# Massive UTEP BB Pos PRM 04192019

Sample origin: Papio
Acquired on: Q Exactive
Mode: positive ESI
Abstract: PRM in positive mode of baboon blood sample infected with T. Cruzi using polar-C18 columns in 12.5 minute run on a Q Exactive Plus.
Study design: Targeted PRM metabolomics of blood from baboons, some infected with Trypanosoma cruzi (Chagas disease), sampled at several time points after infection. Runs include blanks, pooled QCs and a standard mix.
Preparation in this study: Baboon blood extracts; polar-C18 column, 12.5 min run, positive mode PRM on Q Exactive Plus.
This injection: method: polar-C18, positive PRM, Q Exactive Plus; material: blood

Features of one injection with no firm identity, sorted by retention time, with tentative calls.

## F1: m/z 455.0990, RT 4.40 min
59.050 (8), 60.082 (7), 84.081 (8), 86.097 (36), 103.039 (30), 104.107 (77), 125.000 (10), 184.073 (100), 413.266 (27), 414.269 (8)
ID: Low-mass fragments fit 104.107 C5H14NO+, 103.039 C4H7O3+, 86.097 C5H12N+, 84.081 C5H10N+, 60.082 C3H10N+, 59.050 C3H7O+. Commonly read as 104.107 (choline), though other structures fit. Tentative formulas, best first: C17H20N4O9P+ 0.10.

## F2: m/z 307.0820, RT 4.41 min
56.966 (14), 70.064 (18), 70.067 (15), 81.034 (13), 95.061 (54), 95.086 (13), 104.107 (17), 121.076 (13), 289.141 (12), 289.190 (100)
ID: Best ion formula, uncertain: C16H11N4O3+. This scan alone may not settle the call.

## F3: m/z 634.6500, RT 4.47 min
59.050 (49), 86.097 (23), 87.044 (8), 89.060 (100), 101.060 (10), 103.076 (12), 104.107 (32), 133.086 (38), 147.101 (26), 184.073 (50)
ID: Low-mass fragments fit 104.107 C5H14NO+, 89.060 C4H9O2+, 87.044 C4H7O2+, 86.097 C5H12N+, 59.050 C3H7O+. Commonly read as 104.107 (choline), 89.060 (polyethylene glycol unit), though other structures fit.

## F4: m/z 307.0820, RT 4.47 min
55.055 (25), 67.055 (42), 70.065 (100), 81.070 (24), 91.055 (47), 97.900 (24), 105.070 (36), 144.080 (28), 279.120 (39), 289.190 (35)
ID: Best ion formula, uncertain: C16H11N4O3+. This spectrum alone may not be enough to confirm it.

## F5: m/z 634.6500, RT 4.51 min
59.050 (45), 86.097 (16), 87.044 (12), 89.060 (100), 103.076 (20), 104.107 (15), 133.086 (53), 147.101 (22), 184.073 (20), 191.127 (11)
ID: Low-mass fragments fit 104.107 C5H14NO+, 89.060 C4H9O2+, 87.044 C4H7O2+, 86.097 C5H12N+, 59.050 C3H7O+. Commonly read as 89.060 (polyethylene glycol unit), though other structures fit.

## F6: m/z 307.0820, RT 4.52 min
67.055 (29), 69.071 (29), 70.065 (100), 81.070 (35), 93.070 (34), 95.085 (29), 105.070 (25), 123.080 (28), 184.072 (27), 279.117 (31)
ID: Best ion formula, uncertain: C16H11N4O3+. This spectrum alone may not be enough to confirm it.

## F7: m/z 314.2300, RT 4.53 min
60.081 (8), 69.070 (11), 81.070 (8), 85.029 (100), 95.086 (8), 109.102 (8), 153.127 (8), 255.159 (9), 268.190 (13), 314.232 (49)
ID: Best ion formula, uncertain: C17H32NO4+.
Peak formulas, by exact mass: 314.232 C17H32NO4+ precursor | 268.190 C15H26NO3+ loss of C2H6O | 255.159 C14H23O4+ loss of C3H9N | 153.127 C10H17O+ | 109.102 C8H13+ | 95.086 C7H11+ | 85.029 C4H5O2+ | 81.070 C6H9+ | 69.070 C5H9+ | 60.081 C3H10N+

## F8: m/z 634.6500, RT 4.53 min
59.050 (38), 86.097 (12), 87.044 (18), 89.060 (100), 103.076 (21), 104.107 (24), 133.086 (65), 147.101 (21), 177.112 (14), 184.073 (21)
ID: Low-mass fragments fit 104.107 C5H14NO+, 89.060 C4H9O2+, 87.044 C4H7O2+, 86.097 C5H12N+, 59.050 C3H7O+. Commonly read as 104.107 (choline), 89.060 (polyethylene glycol unit), though other structures fit.

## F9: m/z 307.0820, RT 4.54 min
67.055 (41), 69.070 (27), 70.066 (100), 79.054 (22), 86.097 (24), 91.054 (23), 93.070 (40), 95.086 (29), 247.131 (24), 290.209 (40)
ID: Best ion formula, uncertain: C16H11N4O3+. This spectrum alone may not be enough to confirm it.

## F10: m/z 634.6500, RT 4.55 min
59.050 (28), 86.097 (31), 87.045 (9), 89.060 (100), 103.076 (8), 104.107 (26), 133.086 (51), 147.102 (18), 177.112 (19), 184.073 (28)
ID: Low-mass fragments fit 104.107 C5H14NO+, 89.060 C4H9O2+, 87.045 C4H7O2+, 86.097 C5H12N+, 59.050 C3H7O+. Commonly read as 104.107 (choline), 89.060 (polyethylene glycol unit), though other structures fit.

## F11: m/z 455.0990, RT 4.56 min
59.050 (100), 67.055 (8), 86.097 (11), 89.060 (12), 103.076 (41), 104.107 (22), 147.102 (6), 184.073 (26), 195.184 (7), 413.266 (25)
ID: Low-mass fragments fit 104.107 C5H14NO+, 89.060 C4H9O2+, 86.097 C5H12N+, 67.055 C5H7+, 59.050 C3H7O+. Commonly read as 104.107 (choline), though other structures fit. Tentative formulas, best first: C17H20N4O9P+ 0.09.

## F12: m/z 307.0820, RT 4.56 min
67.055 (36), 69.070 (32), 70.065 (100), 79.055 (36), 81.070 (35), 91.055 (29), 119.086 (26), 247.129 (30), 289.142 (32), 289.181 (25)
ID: Best ion formula, uncertain: C16H11N4O3+. This spectrum alone may not be enough to confirm it.

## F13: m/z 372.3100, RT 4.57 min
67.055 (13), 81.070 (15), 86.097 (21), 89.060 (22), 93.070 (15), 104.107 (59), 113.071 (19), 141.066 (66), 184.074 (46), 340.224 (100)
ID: Low-mass fragments fit 113.071 C5H9N2O+, 104.107 C5H14NO+, 93.070 C7H9+, 89.060 C4H9O2+, 86.097 C5H12N+, 81.070 C6H9+, 67.055 C5H7+. Commonly read as 104.107 (choline), 89.060 (polyethylene glycol unit), though other structures fit.

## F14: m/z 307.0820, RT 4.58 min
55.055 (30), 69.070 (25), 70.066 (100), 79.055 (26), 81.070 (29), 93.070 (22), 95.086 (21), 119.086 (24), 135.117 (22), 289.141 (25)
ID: Best ion formula, uncertain: C16H11N4O3+. This spectrum alone may not be enough to confirm it.

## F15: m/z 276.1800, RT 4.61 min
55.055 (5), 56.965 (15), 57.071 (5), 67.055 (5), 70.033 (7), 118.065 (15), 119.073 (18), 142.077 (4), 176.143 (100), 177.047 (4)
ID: Best ion formula, uncertain: C13H26NO5+. This scan alone may not settle the call.
Peak formulas, by exact mass: 176.143 C12H18N+ | 118.065 C8H8N+ | 67.055 C5H7+ | 57.071 C4H9+ | 55.055 C4H7+

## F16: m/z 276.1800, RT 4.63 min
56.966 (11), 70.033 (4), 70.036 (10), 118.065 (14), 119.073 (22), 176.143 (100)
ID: Best ion formula, uncertain: C13H26NO5+. This scan alone may not settle the call.
Peak formulas, by exact mass: 176.143 C12H18N+ | 118.065 C8H8N+

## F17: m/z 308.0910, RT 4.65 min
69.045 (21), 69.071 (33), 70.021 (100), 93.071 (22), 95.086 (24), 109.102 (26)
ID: Low-mass fragments fit 109.102 C8H13+, 95.086 C7H11+, 93.071 C7H9+, 69.071 C5H9+, 69.045 C3H5N2+.

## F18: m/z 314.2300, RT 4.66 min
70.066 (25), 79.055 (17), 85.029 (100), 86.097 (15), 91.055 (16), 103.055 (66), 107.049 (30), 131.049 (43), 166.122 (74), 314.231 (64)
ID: Best ion formula, uncertain: C17H32NO4+. This scan alone may not settle the call.
Peak formulas, by exact mass: 314.231 C17H32NO4+ precursor | 166.122 C10H16NO+ | 131.049 C9H7O+ | 107.049 C7H7O+ | 103.055 C8H7+ | 91.055 C7H7+ | 86.097 C5H12N+ | 85.029 C4H5O2+ | 79.055 C6H7+ | 70.066 C4H8N+

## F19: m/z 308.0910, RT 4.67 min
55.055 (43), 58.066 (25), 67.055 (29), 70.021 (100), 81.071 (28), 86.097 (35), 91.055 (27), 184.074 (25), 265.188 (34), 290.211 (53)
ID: Low-mass fragments fit 91.055 C7H7+, 86.097 C5H12N+, 81.071 C6H9+, 67.055 C5H7+, 58.066 C3H8N+, 55.055 C4H7+. Commonly read as 91.055 (benzyl or tropylium), though other structures fit.

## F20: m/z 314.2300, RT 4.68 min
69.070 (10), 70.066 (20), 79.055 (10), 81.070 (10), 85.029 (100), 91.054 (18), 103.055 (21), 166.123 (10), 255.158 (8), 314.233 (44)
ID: Best ion formula, uncertain: C17H32NO4+. This scan alone may not settle the call.
Peak formulas, by exact mass: 314.233 C17H32NO4+ precursor | 255.158 C14H23O4+ loss of C3H9N | 166.123 C10H16NO+ | 103.055 C8H7+ | 91.054 C7H7+ | 85.029 C4H5O2+ | 81.070 C6H9+ | 79.055 C6H7+ | 70.066 C4H8N+ | 69.070 C5H9+

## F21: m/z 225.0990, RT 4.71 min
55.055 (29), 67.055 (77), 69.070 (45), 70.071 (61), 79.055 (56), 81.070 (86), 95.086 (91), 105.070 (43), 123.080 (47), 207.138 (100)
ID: Low-mass fragments fit 105.070 C8H9+, 95.086 C7H11+, 81.070 C6H9+, 79.055 C6H7+, 69.070 C5H9+, 67.055 C5H7+, 55.055 C4H7+.

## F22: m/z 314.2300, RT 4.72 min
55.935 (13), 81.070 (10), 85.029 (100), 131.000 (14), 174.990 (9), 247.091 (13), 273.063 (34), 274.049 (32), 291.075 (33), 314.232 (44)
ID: Best ion formula, uncertain: C17H32NO4+.

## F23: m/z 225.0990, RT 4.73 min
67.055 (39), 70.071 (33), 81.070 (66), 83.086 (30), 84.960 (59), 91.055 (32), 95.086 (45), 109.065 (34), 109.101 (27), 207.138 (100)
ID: Low-mass fragments fit 109.101 C8H13+, 95.086 C7H11+, 91.055 C7H7+, 83.086 C6H11+, 81.070 C6H9+, 67.055 C5H7+. Commonly read as 91.055 (benzyl or tropylium), though other structures fit.

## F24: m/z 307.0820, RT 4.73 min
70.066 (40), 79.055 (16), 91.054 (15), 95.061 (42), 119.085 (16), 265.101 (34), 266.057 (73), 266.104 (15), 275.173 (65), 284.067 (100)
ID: Best ion formula, uncertain: C16H11N4O3+. This spectrum alone may not be enough to confirm it.

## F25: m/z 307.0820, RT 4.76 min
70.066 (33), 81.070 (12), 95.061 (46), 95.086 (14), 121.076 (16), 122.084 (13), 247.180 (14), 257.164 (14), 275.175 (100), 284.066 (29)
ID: Best ion formula, uncertain: C16H11N4O3+. This spectrum alone may not be enough to confirm it.

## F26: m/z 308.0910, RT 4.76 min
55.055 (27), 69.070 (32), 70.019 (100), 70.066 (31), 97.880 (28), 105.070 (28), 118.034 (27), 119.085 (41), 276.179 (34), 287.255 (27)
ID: Low-mass fragments fit 105.070 C8H9+, 70.066 C4H8N+, 69.070 C5H9+, 55.055 C4H7+. Commonly read as 70.066 (proline immonium), though other structures fit.

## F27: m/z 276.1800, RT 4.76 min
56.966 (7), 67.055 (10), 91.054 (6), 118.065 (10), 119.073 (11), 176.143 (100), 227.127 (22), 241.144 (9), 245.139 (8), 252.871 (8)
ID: Best ion formula, uncertain: C13H26NO5+. This scan alone may not settle the call.
Peak formulas, by exact mass: 245.139 C12H21O5+ loss of CH5N | 241.144 C13H21O4+ loss of H2O + NH3 | 227.127 C12H19O4+ loss of CH7NO | 176.143 C12H18N+ | 118.065 C8H8N+ | 91.054 C7H7+ | 67.055 C5H7+

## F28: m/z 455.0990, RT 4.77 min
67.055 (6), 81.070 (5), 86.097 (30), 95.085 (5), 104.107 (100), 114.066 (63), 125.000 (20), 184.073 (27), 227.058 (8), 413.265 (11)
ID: Low-mass fragments fit 104.107 C5H14NO+, 86.097 C5H12N+, 81.070 C6H9+, 67.055 C5H7+. Commonly read as 104.107 (choline), though other structures fit.

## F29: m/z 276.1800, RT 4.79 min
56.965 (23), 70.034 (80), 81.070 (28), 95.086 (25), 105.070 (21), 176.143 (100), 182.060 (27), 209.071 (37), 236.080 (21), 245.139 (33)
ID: Best ion formula, uncertain: C13H26NO5+. This scan alone may not settle the call.
Peak formulas, by exact mass: 245.139 C12H21O5+ loss of CH5N | 176.143 C12H18N+ | 105.070 C8H9+ | 95.086 C7H11+ | 81.070 C6H9+

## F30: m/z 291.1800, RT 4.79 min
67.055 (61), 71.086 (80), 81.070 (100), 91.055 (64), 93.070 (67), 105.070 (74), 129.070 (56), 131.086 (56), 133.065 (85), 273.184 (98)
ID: Ion C14H27O6+, likely [M+H]+ of C14H26O6; structure open. This scan alone may not settle the call.
Ranked candidates for C14H26O6 [M+H]+: 38% 6-[2-(2-butoxyethoxy)ethoxy]-6-oxohexanoic acid, CCCCOCCOCCOC(=O)CCCCC(=O)O | 62% something else
Peak formulas, by exact mass: 133.065 C9H9O+ | 131.086 C10H11+ | 129.070 C10H9+ | 105.070 C8H9+ | 93.070 C7H9+ | 91.055 C7H7+ | 81.070 C6H9+ | 71.086 C5H11+ | 67.055 C5H7+
